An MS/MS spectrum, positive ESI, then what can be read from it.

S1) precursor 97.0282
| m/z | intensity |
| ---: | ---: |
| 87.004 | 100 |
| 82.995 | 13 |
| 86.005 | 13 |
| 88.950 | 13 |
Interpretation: Tentative composition C5H5O2+. A better scan would help confirm this. Much of the strong signal is not assigned to this ion. It comes off at 14.7 min.

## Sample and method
Source: Citrus sinensis
Mass spectrometer: maXis 4G
Preparation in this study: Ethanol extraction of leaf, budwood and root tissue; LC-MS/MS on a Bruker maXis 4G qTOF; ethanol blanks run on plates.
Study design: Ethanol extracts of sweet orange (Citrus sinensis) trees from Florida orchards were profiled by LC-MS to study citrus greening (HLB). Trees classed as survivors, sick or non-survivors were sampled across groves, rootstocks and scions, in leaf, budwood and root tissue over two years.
Setting: orchard grove
Extract: ethanol
Strain: Parson Brown scion
Disease rating: 0.5
Material: Roots
Genotype: rootstock Sour Orange
Title: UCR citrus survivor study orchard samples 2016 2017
